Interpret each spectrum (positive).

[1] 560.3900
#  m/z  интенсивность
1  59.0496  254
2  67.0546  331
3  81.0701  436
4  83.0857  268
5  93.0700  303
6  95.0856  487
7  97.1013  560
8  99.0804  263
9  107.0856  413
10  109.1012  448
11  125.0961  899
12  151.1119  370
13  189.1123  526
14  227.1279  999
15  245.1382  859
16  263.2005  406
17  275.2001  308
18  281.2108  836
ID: Formula candidates: C28H54N3O8+, score 0.09. Fragments with one fitting formula: 109.1012 C8H13+, 107.0856 C8H11+, 97.1013 C7H13+, 95.0856 C7H11+, 93.0700 C7H9+, 83.0857 C6H11+, 81.0701 C6H9+, 67.0546 C5H7+, 59.0496 C3H7O+. It comes off at 4.1 min.

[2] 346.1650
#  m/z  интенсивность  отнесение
1  105.0335  56  C7H5O+
2  119.0492  234  C8H7O+
3  149.0598  763  C9H9O2+
4  150.0632  73
5  163.0754  999  C10H11O2+
6  164.0788  110
ID: [M+NH4]+ of C19H20O5; a weak lead is 2-(2-benzoyloxyethoxy)ethyl 4-methylbenzoate, Cc1ccc(C(=O)OCCOCCOC(=O)c2ccccc2)cc1 or something close to it. Likely class: Benzene and substituted derivatives. Confidence 0.51. It comes off at 4.1 min.
Candidates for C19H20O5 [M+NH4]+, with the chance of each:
2-(2-benzoyloxyethoxy)ethyl 4-methylbenzoate, Cc1ccc(C(=O)OCCOCCOC(=O)c2ccccc2)cc1 (39%)
Cc1cccc(C(=O)OCCOCCOC(=O)c2ccccc2)c1 (in silico) (4%)
something else (57%)

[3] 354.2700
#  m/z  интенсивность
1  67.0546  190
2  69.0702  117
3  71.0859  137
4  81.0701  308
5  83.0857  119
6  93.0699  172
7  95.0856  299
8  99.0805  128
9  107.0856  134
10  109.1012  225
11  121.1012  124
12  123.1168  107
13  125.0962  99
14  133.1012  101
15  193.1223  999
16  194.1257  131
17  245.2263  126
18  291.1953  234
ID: Ion formula probably C21H37O4+. The selected precursor is its M+1 isotope peak. Confidence 0.76. It comes off at 4.1 min.

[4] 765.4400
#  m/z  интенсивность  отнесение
1  55.0548  314  C4H7+
2  67.0546  514  C5H7+
3  81.0701  547  C6H9+
4  83.0857  358  C6H11+
5  89.0597  375  C4H9O2+
6  93.0700  521  C7H9+
7  95.0856  443  C7H11+
8  97.1011  657  C7H13+
9  107.0854  593  C8H11+
10  109.1013  492  C8H13+
11  123.0804  322
12  125.0962  999
13  133.1013  318
14  151.1120  289  C10H15O+
15  189.1120  522  C9H17O4+
16  227.1281  858  C12H19O4+
17  351.2145  300
18  765.4406  282  precursor
ID: C39H66NaO13+; most likely C39H66O13 as [M+Na]+. No structure assigned. This scan alone may not settle the call. Confidence 0.75. It comes off at 4.1 min.

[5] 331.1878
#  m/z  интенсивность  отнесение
1  93.0699  32
2  95.0856  25
3  105.0335  74  C7H5O+
4  119.0491  23
5  149.0598  999  C9H9O2+
6  150.0631  36
7  155.1067  26
8  163.0754  57  C10H11O2+
9  164.0788  57
10  331.1877  708  precursor
ID: Tentatively 2-(2-heptoxyethoxy)ethyl benzoate, CCCCCCCOCCOCCOC(=O)c1ccccc1 (C18H28O4, [M+Na]+). Confidence 0.56. It comes off at 4.1 min.
Candidates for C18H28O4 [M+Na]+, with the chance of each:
2-(2-heptoxyethoxy)ethyl benzoate, CCCCCCCOCCOCCOC(=O)c1ccccc1 (56%)
something else (44%)

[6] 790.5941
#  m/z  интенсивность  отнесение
1  57.0340  86  C3H5O+
2  59.0497  999  C3H7O+
3  60.0529  27
4  81.0701  21
5  97.0650  20
6  97.1015  24
7  99.0806  33
8  101.0961  21
9  109.1013  26
10  115.0755  61  C6H11O2+
11  117.0911  360  C6H13O2+
12  125.0962  38
13  175.1331  124  C9H19O3+
14  227.1280  41  C12H19O4+
15  233.1747  36
16  447.3470  25
ID: [M+NH4]+ of C39H80O14, probably CC(O)COC(C)COC(C)COC(C)COC(C)COC(C)COC(C)COC(C)COC(C)COC(C)COC(C)COC(C)COC(C)CO. Confidence 0.76. It comes off at 4.1 min.
Candidates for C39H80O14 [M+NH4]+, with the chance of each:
CC(O)COC(C)COC(C)COC(C)COC(C)COC(C)COC(C)COC(C)COC(C)COC(C)COC(C)COC(C)COC(C)CO (76%)
something else (24%)

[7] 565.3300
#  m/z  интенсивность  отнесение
1  67.0546  98  C5H7+
2  81.0702  171  C6H9+
3  83.0858  119  C6H11+
4  93.0700  123  C7H9+
5  95.0856  196  C7H11+
6  97.1013  139  C7H13+
7  107.0856  177  C8H11+
8  109.1013  168  C8H13+
9  121.1012  125
10  123.0806  95
11  125.0961  246
12  133.1013  105
13  149.0595  97  C9H9O2+
14  189.1115  97  C9H17O4+
15  227.1278  213  C12H19O4+
16  245.1379  112  C12H21O5+
17  321.2037  115
18  565.3329  999  precursor
ID: Ion formula probably C29H50NaO9+. Another ion of the same compound would help confirm this. Confidence 0.52. It comes off at 4.1 min.

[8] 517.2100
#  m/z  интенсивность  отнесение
1  67.0546  44  C5H7+
2  81.0701  58  C6H9+
3  83.0857  41  C6H11+
4  93.0699  57  C7H9+
5  95.0855  59  C7H11+
6  97.1012  42  C7H13+
7  99.0805  41  C6H11O+
8  105.0335  158  C7H5O+
9  107.0855  45  C8H11+
10  109.1013  56  C8H13+
11  113.0597  50  C6H9O2+
12  125.0961  76
13  149.0598  999  C9H9O2+
14  150.0632  80
15  189.1120  41  C9H17O4+
16  193.0859  114  C11H13O3+
17  275.2003  47  C18H27O2+
18  293.2107  106
ID: Ion formula probably C27H33O10+. Confidence 0.64. It comes off at 4.1 min.
Candidates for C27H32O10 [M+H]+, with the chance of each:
O=C(CCCC(=O)OCCOCCOC(=O)c1ccccc1)OCCOCCOC(=O)c1ccccc1 (in silico) (11%)
something else (89%)

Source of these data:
Source: Homo sapiens
MS platform: Q Exactive
Extract: ethanol-water (9:1)
Time: day 3
Method: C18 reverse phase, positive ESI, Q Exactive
Material: arm skin swab
Keywords: SEED, untargeted metabolomics, fecal
